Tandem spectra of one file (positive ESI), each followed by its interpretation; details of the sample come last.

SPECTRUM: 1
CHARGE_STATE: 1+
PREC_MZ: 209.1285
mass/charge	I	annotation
70.0659	0.76	C4H8N+ (loss of C7H9NO2)
86.0970	0.40	C5H12N+ (loss of C6H5NO2)
95.0609	0.32	C5H7N2+ (loss of C6H10O2)
112.0873	0.35
137.0710	0.34	C7H9N2O+ (loss of C4H8O)
152.0708	0.39	C8H10NO2+ (loss of C3H7N)
165.1022	0.77	C9H13N2O+ (loss of C2H4O)
183.0767	0.32
193.0972	1.00	C10H13N2O2+ (loss of CH4)
193.1336	0.39
//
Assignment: Ion formula probably C11H17N2O2+. (p = 0.58). RT 2.2 min.

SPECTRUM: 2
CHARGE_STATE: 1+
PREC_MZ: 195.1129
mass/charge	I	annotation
70.0658	1.00	C4H8N+ (loss of C6H7NO2)
72.0815	0.35	C4H10N+ (loss of C6H5NO2)
82.0657	0.31	C5H8N+ (loss of C5H7NO2)
98.0605	0.21	C5H8NO+ (loss of C5H7NO)
107.0607	0.20	C6H7N2+ (loss of C4H8O2)
151.0848	0.19
151.1230	0.94	C9H15N2+ (loss of CO2)
179.0818	0.25	C9H11N2O2+ (loss of CH4)
179.1178	0.55
182.0687	0.24
//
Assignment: Ion C10H15N2O2+, likely [M+H]+ of C10H14N2O2; structure open. (p = 0.84). RT 2.3 min.

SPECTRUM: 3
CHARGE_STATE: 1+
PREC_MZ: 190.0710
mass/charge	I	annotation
74.0607	0.12	C3H8NO+ (loss of C4H4O4)
82.0658	0.20	C5H8N+ (loss of C2H4O5)
100.0220	0.11
100.0761	0.89	C5H10NO+ (loss of C2H2O4)
102.0554	0.47	C4H8NO2+ (loss of C3H4O3)
128.0708	0.27	C6H10NO2+ (loss of CH2O3)
133.0319	0.32
146.0271	0.21
146.0812	1.00	C6H12NO3+ (loss of CO2)
174.0754	0.11
//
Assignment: Ion C7H12NO5+, likely [M+H]+ of C7H11NO5; structure open. Likely class: Carboxylic acids and derivatives. (p = 0.83). RT 2.2 min.

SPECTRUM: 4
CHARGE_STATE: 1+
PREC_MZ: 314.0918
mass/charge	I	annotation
70.0658	0.41	C4H8N+
84.0450	0.19	C4H6NO+
97.0289	0.65	C5H5O2+
98.0322	0.28
136.0619	0.70	C5H6N5+ (loss of C6H10O4S)
137.0659	0.43
153.0659	0.19	C7H9N2O2+ (loss of C4H7N3O2S)
154.0737	0.36	C7H10N2O2+•
224.1521	0.19
225.1598	1.00
//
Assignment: Composition C11H16N5O4S+; not identified further. Likely class: 5'-deoxyribonucleosides. A better scan would help confirm this. (p = 0.95). RT 2.3 min.

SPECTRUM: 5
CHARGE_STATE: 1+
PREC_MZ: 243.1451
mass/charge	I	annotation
70.0658	0.10	C4H8N+ (loss of C6H11N3O3)
84.0449	0.20	C4H6NO+ (loss of C6H13N3O2)
88.0398	0.06	C3H6NO2+ (loss of C7H13N3O)
90.0554	0.10	C3H8NO2+ (loss of C7H11N3O)
96.0448	0.10	C5H6NO+ (loss of C5H13N3O2)
110.0603	0.07	C6H8NO+ (loss of C4H11N3O2)
113.0712	0.06	C5H9N2O+ (loss of C5H10N2O2)
114.0552	1.00	C5H8NO2+ (loss of C5H11N3O)
134.0448	0.13
156.0654	0.11	C7H10NO3+ (loss of C3H9N3)
//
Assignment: Ion formula probably C10H19N4O3+. A better scan would help confirm this. (p = 0.77). RT 2.1 min.

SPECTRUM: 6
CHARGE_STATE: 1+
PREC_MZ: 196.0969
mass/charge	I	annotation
70.0658	0.07	C4H8N+ (loss of C6H6O3)
85.0766	0.20
95.0609	0.22
114.0553	1.00	C5H8NO2+ (loss of C5H6O)
114.0916	0.11	C6H12NO+ (loss of C4H2O2)
139.0500	0.05
152.0374	0.17
152.0708	0.05	C8H10NO2+ (loss of C2H4O)
152.1072	0.07	C9H14NO+ (loss of CO2)
154.1337	0.08
//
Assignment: Ion C10H14NO3+, likely [M+H]+ of C10H13NO3; structure open. (p = 0.81). RT 2.1 min.

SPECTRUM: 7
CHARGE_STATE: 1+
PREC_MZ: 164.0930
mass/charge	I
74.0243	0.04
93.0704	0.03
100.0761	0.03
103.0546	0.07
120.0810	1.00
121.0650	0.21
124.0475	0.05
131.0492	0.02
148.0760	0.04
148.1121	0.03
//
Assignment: Composition C7H10N5+; not identified further. A better scan would help confirm this. Some main peaks are unassigned, so the spectrum may be mixed. RT 2.3 min.

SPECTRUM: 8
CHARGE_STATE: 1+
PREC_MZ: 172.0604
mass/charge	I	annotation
84.0450	0.87	C4H6NO+ (loss of C3H4O3)
84.0813	0.05	C5H10N+ (loss of C2O4)
98.0605	0.04
102.0554	0.24	C4H8NO2+ (loss of C3H2O2)
112.0760	0.03
126.0551	0.05	C6H8NO2+ (loss of CH2O2)
126.1024	0.06
130.0500	1.00	C5H8NO3+ (loss of C2H2O)
130.0863	0.05
154.1059	0.04
//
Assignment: [M+H-H2O]+ of C7H11NO5; best candidate, uncertain: N-acetyl-dl-glutamic acid, CC(=O)NC(CCC(=O)O)C(=O)O. Likely class: Carboxylic acids and derivatives. (p = 0.57). RT 2.2 min.
Possible structures for C7H11NO5 [M+H-H2O]+ (probability): 0.57 N-acetyl-dl-glutamic acid, CC(=O)NC(CCC(=O)O)C(=O)O; 0.43 not listed

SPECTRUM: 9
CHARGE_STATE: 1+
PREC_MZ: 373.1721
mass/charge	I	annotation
70.0658	0.47	C4H8N+
72.0815	1.00	C4H10N+
84.0450	0.63	C4H6NO+
84.0814	0.54	C5H10N+
86.0970	0.82	C5H12N+
102.0554	0.27	C4H8NO2+
130.0500	0.29	C5H8NO3+
130.0865	0.28	C6H12NO2+
147.1127	0.37	C6H15N2O2+
186.1016	0.30
//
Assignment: Ion formula probably C15H25N4O7+. A better scan would help confirm this. (p = 0.80). RT 2.2 min.
Possible structures for C15H24N4O7 [M+H]+ (probability): 0.10 Glu-Gln-Pro, NC(=O)CCC(NC(=O)C(N)CCC(=O)O)C(=O)N1CCCC1C(=O)O; 0.08 Gln-Glu-Pro, NC(=O)CCC(N)C(=O)NC(CCC(=O)O)C(=O)N1CCCC1C(=O)O; 0.82 not listed

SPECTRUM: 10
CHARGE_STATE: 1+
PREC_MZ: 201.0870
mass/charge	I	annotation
72.0814	0.78	C4H10N+ (loss of C4H3NO4)
84.0450	0.87	C4H6NO+ (loss of C4H7NO3)
90.0554	0.15	C3H8NO2+ (loss of C5H5NO2)
110.0603	0.12	C6H8NO+ (loss of C2H5NO3)
127.0867	0.12	C6H11N2O+ (loss of C2H2O3)
130.0499	0.07	C5H8NO3+ (loss of C3H5NO)
155.0815	0.90	C7H11N2O2+ (loss of CH2O2)
155.1174	0.12
183.0764	0.55	C8H11N2O3+ (loss of H2O)
184.0968	1.00
//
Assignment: Ion C8H13N2O4+, likely [M+H]+ of C8H12N2O4; structure open. Likely class: Carboxylic acids and derivatives. (p = 0.72). RT 2.3 min.
Possible structures (probability): 0.19 2-[[(2S)-5-oxopyrrolidine-2-carbonyl]amino]propanoic acid, CC(NC(=O)C1CCC(=O)N1)C(=O)O as [M+H]+; 0.09 3-[(2S,5S)-5-methyl-3,6-dioxopiperazin-2-yl]propanoic acid, CC1NC(=O)C(CCC(=O)O)NC1=O as [M+H]+; 0.06 r-glutamyl alanine, CC(NC(=O)C(N)CCC(=O)O)C(=O)O as [M+H-H2O]+; 0.66 not listed

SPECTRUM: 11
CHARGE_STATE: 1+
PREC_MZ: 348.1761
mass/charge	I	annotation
70.0658	0.83	C4H8N+
74.0608	0.13	C3H8NO+
84.0449	0.14	C4H6NO+
107.0496	0.58	C7H7O+
130.0501	0.31	C5H8NO3+
147.0766	0.45	C5H11N2O3+
175.1191	0.12
193.0970	0.12
211.0903	0.34
244.1293	1.00	C10H18N3O4+ (loss of C4H8O3)
//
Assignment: Ion C14H26N3O7+, likely [M+H]+ of C14H25N3O7; structure open. A better scan would help confirm this. (p = 0.92). RT 2.3 min.

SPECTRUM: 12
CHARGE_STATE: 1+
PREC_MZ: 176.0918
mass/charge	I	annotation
84.0814	0.12	C5H10N+ (loss of C2H4O4)
86.0606	0.96	C4H8NO+ (loss of C3H6O3)
88.0398	0.22	C3H6NO2+ (loss of C4H8O2)
114.0552	0.29	C5H8NO2+ (loss of C2H6O2)
132.0115	0.15
132.0656	1.00	C5H10NO3+ (loss of C2H4O)
132.0819	0.15
133.0318	0.26
150.0662	0.39
160.0970	0.13
//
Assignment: Ion C7H14NO4+, likely [M+H]+ of C7H13NO4; structure open. (p = 0.88). RT 2.2 min.

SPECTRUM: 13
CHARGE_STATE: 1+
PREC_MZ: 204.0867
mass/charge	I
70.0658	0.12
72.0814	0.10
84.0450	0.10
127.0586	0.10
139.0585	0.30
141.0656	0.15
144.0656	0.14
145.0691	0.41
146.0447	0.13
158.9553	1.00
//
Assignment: Ion C8H14NO5+, likely [M+H]+ of C8H13NO5; structure open. Some main peaks are unassigned, so the spectrum may be mixed. RT 2.1 min.

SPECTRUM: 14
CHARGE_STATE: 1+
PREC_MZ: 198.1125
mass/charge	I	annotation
70.0659	0.49	C4H8N+ (loss of C6H8O3)
84.0450	1.00	C4H6NO+ (loss of C6H10O2)
112.0397	0.32	C5H6NO2+ (loss of C5H10O)
116.0709	0.28	C5H10NO2+ (loss of C5H6O)
126.0552	0.23	C6H8NO2+ (loss of C4H8O)
130.0501	0.50	C5H8NO3+ (loss of C5H8)
154.1590	0.26
155.0815	0.30
158.0449	0.30
183.0767	0.24
//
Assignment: Ion C10H16NO3+, likely [M+H]+ of C10H15NO3; structure open. (p = 0.82). RT 2.3 min.

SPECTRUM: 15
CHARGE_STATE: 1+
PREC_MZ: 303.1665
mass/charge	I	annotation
70.0658	0.26	C4H8N+
72.0815	0.13	C4H10N+
84.0451	0.11	C4H6NO+
84.0814	0.22	C5H10N+
86.0970	0.10	C5H12N+
110.0717	1.00	C5H8N3+ (loss of C7H15NO5)
116.0709	0.18	C5H10NO2+ (loss of C7H13N3O3)
129.1025	0.11	C6H13N2O+ (loss of C6H10N2O4)
159.0961	0.10
186.1238	0.37	C8H16N3O2+ (loss of C4H7NO3)
//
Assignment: Ion formula probably C12H23N4O5+. (p = 0.75). RT 2.3 min.
Possible structures for C12H22N4O5 [M+H]+ (probability): 0.23 Val-Ala-Asn, CC(NC(=O)C(N)C(C)C)C(=O)NC(CC(N)=O)C(=O)O; 0.77 not listed

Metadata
Study organism: Streptomyces
Instrument: Q Exactive
Run details: medium: SY; extract: methanol; genotype: wild type
Title: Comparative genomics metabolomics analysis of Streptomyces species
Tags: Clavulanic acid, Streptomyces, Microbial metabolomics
